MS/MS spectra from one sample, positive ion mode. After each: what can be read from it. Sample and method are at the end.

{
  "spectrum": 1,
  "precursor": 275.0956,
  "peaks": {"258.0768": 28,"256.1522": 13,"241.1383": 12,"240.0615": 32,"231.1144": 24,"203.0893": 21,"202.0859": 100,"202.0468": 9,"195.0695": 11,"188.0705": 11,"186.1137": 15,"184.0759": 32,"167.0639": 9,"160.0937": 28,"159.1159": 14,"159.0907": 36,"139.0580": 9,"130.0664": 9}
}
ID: Formula candidates: C13H15N4OS+ (score 0.42, explains 71%). Retention time: 2.5 min.

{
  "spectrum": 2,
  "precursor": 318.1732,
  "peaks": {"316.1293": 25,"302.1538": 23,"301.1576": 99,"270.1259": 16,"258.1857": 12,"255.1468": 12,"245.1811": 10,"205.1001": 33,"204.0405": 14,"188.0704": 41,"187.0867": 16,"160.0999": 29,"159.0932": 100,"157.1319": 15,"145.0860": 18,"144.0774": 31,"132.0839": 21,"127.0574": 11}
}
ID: Not annotated. Retention time: 2.8 min.

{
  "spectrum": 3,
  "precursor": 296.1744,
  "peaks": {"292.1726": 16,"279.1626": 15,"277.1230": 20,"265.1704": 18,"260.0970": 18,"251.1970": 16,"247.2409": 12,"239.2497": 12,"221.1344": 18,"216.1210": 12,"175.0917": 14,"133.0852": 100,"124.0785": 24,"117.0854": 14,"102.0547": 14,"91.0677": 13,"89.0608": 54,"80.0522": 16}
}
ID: Small ions: 102.0547 C4H8NO2+, 89.0608 C4H9O2+. Possible markers: 89.0608 (polyethylene glycol unit). Retention time: 2.9 min.

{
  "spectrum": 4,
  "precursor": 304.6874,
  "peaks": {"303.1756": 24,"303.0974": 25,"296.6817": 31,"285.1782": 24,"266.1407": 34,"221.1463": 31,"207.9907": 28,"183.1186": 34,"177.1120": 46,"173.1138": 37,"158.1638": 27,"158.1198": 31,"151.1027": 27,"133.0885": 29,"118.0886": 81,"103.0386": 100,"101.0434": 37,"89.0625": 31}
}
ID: Not annotated. Retention time: 3.0 min.

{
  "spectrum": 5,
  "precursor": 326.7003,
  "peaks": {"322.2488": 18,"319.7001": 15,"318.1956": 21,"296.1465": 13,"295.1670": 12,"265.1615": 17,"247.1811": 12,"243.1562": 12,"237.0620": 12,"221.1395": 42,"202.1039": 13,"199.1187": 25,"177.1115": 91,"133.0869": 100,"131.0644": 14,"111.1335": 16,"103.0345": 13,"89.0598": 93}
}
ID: Small ions: 89.0598 C4H9O2+. Possible markers: 89.0598 (polyethylene glycol unit). Retention time: 3.0 min.

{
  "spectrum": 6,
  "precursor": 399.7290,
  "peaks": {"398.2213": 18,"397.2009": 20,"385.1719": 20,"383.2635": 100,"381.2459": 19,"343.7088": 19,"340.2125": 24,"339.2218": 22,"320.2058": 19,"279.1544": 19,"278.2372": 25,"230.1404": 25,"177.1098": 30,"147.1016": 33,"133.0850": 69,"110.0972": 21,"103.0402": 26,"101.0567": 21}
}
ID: Small ions: 110.0972 C7H12N+. Retention time: 3.3 min.

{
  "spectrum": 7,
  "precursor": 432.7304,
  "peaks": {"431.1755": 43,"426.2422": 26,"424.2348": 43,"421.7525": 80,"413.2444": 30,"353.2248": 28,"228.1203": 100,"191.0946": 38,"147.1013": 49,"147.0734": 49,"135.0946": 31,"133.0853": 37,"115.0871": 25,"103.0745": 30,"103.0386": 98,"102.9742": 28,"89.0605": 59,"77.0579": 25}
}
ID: Small ions: 115.0871 C5H11N2O+, 103.0386 C4H7O3+, 89.0605 C4H9O2+, 77.0579 C3H9O2+. Possible markers: 89.0605 (polyethylene glycol unit). Retention time: 3.3 min.

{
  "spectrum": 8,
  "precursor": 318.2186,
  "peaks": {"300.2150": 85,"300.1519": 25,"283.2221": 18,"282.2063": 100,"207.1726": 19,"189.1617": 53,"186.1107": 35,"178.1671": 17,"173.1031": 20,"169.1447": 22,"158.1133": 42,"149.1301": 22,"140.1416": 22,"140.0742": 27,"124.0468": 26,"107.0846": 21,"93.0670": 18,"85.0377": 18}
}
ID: Small ions: 140.1416 C9H18N+, 85.0377 C3H5N2O+. Retention time: 3.3 min.

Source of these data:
Sample origin: Homo sapiens
Mass spectrometer: maXis
Preparation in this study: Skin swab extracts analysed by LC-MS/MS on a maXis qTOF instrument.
Sample: material: skin swab extract
Project: skin swabs
Tags: skin swabs, lesions
Repository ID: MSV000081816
